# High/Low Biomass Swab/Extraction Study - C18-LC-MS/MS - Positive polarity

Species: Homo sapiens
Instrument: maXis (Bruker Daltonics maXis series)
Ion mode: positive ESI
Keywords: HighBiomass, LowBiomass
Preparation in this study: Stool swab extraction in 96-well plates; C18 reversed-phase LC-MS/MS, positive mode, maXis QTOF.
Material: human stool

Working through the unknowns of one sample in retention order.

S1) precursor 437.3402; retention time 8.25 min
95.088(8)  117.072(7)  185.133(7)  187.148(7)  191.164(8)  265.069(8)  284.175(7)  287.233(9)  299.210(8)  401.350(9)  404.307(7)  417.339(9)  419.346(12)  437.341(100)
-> Ion formula probably C30H45O2+. This scan alone may not settle the call.

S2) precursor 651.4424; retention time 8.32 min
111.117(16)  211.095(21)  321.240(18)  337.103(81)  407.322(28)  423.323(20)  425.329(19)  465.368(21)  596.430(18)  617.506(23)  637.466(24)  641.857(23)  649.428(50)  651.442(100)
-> Small ions: 111.117 C8H15+.

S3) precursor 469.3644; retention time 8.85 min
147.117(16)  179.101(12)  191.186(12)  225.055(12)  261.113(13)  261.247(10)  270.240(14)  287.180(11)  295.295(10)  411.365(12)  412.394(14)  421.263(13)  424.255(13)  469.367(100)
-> Ion formula probably C29H50NaO3+. This ion alone may not settle the call.

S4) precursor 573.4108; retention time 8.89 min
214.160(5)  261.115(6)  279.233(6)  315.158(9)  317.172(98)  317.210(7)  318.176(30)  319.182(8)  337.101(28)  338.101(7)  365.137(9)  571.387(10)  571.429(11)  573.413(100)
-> C33H58NaO6+; most likely C33H58O6 as [M+Na]+. No structure assigned. This scan alone may not settle the call. Confidence 0.72.
Assigned peaks: 261.115 C15H17O4+; 279.233 C18H31O2+; 317.172 C17H26NaO4+; 573.413 C33H58NaO6+ (precursor)

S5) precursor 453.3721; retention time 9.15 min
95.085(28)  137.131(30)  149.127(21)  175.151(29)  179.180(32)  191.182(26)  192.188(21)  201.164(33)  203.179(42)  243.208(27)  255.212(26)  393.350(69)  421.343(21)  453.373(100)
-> Ion formula C31H49O2+; adduct and structure open.

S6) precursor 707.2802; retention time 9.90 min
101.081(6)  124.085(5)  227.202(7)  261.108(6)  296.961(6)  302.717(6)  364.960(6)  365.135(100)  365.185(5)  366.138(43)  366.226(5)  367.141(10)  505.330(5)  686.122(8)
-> Ion formula probably C40H44NaO10+. This ion alone may not settle the call. Confidence 0.66.
Assigned peaks: 227.202 C14H27O2+; 261.108 C13H18NaO4+; 365.185 C25H26NaO+

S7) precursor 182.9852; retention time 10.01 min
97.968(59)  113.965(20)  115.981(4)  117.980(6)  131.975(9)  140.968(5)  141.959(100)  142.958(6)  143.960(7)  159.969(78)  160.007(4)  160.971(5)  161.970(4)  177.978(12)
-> Reads as inorganic or metal-containing ion. Confidence 0.80.
